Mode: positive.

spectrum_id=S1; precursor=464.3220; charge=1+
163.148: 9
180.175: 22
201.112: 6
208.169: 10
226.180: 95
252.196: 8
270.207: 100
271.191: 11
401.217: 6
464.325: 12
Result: Fragments with one fitting formula: 163.148 C12H19+. Ranked ion formulas (unconfirmed): C23H46NO8+, score 0.90. Top candidate: [M+NH4]+ of C23H42O8. tR 7.6 min.

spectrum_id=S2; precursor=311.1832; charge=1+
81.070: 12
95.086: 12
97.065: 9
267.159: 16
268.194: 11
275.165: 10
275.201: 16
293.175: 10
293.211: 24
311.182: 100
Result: Fragments with one fitting formula: 97.065 C6H9O+, 95.086 C7H11+, 81.070 C6H9+. tR 8.1 min.

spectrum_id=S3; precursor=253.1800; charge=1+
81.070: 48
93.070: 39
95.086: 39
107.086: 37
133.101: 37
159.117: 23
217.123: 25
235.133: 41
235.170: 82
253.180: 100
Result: Mass differences fit H2O to 235.170. C15H25O3+; most likely C15H24O3 as [M+H]+. No structure assigned. tR 7.7 min.

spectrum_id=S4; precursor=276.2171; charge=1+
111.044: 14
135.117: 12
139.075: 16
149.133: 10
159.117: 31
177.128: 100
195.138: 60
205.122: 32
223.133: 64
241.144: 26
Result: Ion formula probably C14H30NO4+. The call may need more than this one scan. tR 5.9 min.

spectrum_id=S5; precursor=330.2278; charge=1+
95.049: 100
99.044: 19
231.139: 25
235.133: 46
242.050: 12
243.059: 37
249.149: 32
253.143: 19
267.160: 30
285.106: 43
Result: C17H32NO5+; most likely C17H28O5 as [M+NH4]+. No structure assigned. tR 6.0 min.

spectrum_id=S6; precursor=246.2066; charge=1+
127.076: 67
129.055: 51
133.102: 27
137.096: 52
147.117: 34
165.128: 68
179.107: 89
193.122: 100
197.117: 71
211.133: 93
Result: The ion is C13H28NO3+. A better scan would help confirm this. Some main peaks are unassigned, so the spectrum may be mixed. tR 6.0 min.

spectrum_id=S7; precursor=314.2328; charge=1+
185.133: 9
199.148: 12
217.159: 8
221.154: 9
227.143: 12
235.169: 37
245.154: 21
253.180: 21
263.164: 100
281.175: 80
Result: The ion is C17H32NO4+. A better scan would help confirm this. Some main peaks are unassigned, so the spectrum may be mixed. tR 8.0 min.

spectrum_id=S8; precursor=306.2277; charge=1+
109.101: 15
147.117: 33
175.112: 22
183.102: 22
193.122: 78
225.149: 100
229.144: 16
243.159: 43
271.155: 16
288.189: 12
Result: Ion formula probably C15H32NO5+. tR 6.3 min.

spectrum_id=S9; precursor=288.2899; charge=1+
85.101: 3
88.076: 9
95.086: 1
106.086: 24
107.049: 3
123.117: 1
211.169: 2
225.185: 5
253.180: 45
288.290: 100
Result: Ion formula probably C17H38NO2+. tR 8.1 min.

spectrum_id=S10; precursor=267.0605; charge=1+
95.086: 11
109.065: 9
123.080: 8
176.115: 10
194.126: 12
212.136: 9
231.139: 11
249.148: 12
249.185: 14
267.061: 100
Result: Fragments with one fitting formula: 109.065 C7H9O+. tR 7.9 min.

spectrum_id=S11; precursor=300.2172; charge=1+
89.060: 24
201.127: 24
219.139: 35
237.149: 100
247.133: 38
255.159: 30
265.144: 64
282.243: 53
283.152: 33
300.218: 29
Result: Mass differences fit C2H7N to 255.159. C16H30NO4+; most likely C16H26O4 as [M+NH4]+. No structure assigned. tR 6.3 min.

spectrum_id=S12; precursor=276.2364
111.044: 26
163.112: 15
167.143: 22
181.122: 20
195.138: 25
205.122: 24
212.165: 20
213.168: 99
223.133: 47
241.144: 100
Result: No confident match or formula. tR 6.5 min.

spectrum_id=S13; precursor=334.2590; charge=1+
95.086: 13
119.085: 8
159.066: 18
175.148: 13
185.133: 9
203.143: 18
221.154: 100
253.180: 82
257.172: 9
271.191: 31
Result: C17H36NO5+; most likely C17H32O5 as [M+NH4]+. No structure assigned. tR 7.8 min.

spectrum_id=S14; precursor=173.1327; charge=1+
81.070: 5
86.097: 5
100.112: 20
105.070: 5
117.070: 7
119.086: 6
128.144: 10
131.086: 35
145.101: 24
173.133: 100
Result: Mass differences fit C2H4 to 145.101, C3H6 to 131.086, C4H8 to 117.070, C5H8 to 105.070. Fragments with one fitting formula: 145.101 C11H13+, 131.086 C10H11+, 117.070 C9H9+. tR 8.1 min.

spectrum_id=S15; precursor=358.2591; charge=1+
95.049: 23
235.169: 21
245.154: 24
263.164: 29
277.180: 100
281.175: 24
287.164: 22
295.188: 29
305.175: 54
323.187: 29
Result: Ion formula probably C19H36NO5+. tR 7.2 min.

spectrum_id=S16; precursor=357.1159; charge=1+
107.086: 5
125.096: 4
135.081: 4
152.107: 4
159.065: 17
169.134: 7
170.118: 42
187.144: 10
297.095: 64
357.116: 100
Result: Mass differences fit C2H4O2 to 297.095. Ion formula probably C14H22NaO9+. tR 6.3 min.

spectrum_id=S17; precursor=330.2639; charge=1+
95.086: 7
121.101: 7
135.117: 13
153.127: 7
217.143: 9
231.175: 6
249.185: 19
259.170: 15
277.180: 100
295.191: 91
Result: Ion formula probably C18H36NO4+. A better scan would help confirm this. Some main peaks are unassigned, so the spectrum may be mixed. tR 8.3 min.

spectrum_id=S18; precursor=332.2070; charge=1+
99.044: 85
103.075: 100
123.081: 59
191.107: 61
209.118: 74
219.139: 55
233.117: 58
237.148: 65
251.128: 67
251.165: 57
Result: Fragments with one fitting formula: 123.081 C8H11O+, 103.075 C5H11O2+, 99.044 C5H7O2+. Ranked ion formulas (unconfirmed): C16H30NO6+, score 0.33. tR 5.4 min.

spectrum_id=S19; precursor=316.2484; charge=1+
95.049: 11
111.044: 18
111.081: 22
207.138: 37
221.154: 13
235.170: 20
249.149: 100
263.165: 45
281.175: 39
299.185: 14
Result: The ion is C17H34NO4+. A better scan would help confirm this. Some main peaks are unassigned, so the spectrum may be mixed. tR 7.6 min.

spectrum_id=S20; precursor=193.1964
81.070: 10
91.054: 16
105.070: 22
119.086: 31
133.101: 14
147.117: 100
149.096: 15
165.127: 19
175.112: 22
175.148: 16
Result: Ion formula probably C14H25+. Some main peaks are unassigned, so the spectrum may be mixed. tR 8.3 min.

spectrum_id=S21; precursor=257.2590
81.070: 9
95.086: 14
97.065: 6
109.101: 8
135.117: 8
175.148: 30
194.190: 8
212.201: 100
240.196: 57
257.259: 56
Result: Mass differences fit C2H7N to 212.201. tR 6.8 min.

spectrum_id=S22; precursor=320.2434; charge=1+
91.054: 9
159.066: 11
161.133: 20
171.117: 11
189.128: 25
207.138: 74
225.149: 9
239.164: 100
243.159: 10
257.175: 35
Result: C16H34NO5+; most likely C16H30O5 as [M+NH4]+. No structure assigned. tR 7.1 min.

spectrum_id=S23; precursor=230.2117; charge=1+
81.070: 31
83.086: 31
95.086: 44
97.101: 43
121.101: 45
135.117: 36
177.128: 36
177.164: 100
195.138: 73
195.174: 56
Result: Mass differences fit H2O + NH3 to 195.174. C13H28NO2+; most likely C13H27NO2 as [M+H]+. No structure assigned. Likely class: Fatty Acyls. tR 7.4 min.
Chance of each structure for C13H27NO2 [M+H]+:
  NC(=O)CCCCCCCCCCCCO (in silico) 7%
  13-amino-tridecanoic acid, NCCCCCCCCCCCCC(=O)O 5%
  12-aminotridecanoic acid, CC(N)CCCCCCCCCCC(=O)O 5%
  none of these 83%

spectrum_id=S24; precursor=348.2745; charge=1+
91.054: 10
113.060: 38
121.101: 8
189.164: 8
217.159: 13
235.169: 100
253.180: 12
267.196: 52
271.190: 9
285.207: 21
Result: Ion formula probably C18H38NO5+. tR 8.5 min.

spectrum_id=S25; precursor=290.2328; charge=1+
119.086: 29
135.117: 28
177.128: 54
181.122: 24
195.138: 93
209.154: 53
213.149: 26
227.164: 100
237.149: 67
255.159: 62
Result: Ion formula probably C15H32NO4+. tR 6.8 min.

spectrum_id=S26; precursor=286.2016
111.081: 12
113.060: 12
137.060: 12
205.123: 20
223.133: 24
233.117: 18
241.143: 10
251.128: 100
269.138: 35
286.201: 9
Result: Mass differences fit C2H7N to 241.143. Ion formula probably C15H28NO4+. Some main peaks are unassigned, so the spectrum may be mixed. tR 5.4 min.

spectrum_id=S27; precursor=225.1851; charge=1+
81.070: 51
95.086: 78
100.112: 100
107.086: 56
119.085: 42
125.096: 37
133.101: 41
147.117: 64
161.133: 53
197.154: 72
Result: Mass differences fit C2H4 to 197.154. The ion is C14H25O2+. tR 8.4 min.

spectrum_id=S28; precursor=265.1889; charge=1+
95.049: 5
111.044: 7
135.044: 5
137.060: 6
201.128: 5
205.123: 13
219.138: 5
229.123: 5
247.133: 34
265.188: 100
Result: The ion is C13H26N2NaO2+. This ion alone may not settle the call. tR 6.1 min.

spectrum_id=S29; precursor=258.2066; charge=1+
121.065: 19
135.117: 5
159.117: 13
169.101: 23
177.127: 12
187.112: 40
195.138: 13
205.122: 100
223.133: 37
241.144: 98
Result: Ion formula probably C14H28NO3+. Some main peaks are unassigned, so the spectrum may be mixed. tR 6.6 min.

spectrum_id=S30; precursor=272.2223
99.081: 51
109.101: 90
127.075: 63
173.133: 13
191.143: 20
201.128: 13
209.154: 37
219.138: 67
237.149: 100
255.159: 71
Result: C15H30NO3+; most likely C15H26O3 as [M+NH4]+. No structure assigned. tR 6.7 min.

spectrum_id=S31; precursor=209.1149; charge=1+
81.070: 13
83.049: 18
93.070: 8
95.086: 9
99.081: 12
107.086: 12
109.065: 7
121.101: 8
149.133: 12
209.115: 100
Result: Ion formula probably C10H18NaO3+. The call may need more than this one scan. tR 6.4 min.

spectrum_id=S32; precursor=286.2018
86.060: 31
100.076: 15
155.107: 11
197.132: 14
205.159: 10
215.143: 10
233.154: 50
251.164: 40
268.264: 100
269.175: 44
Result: Mass differences fit NH3 to 269.175, H2O + NH3 to 251.164. Ion formula probably C15H28NO4+. This ion alone may not settle the call. tR 8.5 min.

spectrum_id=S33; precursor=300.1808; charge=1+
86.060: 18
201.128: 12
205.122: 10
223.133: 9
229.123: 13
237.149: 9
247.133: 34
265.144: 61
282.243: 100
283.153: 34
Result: Mass differences fit H2O + NH3 to 265.144. C15H26NO5+; most likely C15H22O5 as [M+NH4]+. No structure assigned. tR 5.8 min.

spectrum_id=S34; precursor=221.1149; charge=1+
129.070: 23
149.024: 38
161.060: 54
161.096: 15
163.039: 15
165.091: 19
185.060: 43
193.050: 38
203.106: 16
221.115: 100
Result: The ion is C11H18NaO3+. This ion alone may not settle the call. tR 6.0 min.

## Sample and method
Source given for the study: Ocean Environmental Samples
MS platform: Q Exactive
Study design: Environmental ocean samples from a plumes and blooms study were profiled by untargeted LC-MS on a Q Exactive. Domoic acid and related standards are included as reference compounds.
Method: Q Exactive LC-MS
Dataset: 220420 PlumesBlooms EnvMetabOrbi
Keywords: Ocean
